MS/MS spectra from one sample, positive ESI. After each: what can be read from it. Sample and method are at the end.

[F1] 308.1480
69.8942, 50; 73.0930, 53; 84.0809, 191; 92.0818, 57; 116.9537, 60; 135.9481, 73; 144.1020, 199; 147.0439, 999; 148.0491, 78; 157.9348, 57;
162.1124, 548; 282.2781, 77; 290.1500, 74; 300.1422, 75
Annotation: By mass alone: 162.1124 C7H16NO3+, 144.1020 C7H14NO2+, 84.0809 C5H10N+. Often a marker: 84.0809 (lysine or pipecolate immonium); isomers are possible. Formula: undetermined. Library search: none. tR 170 s.

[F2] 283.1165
76.8972, 68; 117.0920, 70 C6H13O2+ (loss of C7H3N4Na); 119.0494, 999 C8H7O+ (loss of C5H9N4NaO); 209.0793, 107 C10H10N4Na+ (loss of C3H6O2); 223.0213, 84; 283.1169, 137 precursor
Annotation: Best ion formula, uncertain: C13H16N4NaO2+. tR 286 s.
Structure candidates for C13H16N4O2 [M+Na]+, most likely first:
  Diaveridine, COc1ccc(Cc2cnc(N)nc2N)cc1OC 0.13
  not listed 0.87

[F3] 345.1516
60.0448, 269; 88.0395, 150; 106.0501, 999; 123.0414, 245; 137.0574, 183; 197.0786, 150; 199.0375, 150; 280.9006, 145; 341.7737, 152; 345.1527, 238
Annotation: By mass alone: 106.0501 C3H8NO3+, 88.0395 C3H6NO2+, 60.0448 C2H6NO+. Formula: undetermined. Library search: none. tR 415 s.

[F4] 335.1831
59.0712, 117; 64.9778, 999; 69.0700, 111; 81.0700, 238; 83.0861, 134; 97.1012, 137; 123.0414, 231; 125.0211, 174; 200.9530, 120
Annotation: Best ion formula, uncertain: C17H28NaO5+. This spectrum alone may not be enough to confirm it. Much of the strong signal is not assigned to this ion. tR 473 s.

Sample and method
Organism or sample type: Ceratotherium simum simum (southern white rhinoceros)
MS platform: Q Exactive
This injection: extract: methanol-water (1:1); health: healthy; method: C18 reverse phase, positive ESI, Q Exactive; material: feces; setting: zoo; latitude and longitude as deposited: 32.88 N, 117.23 W; sex: female
Study: SD Zoo - Rhino fecal samples 2019
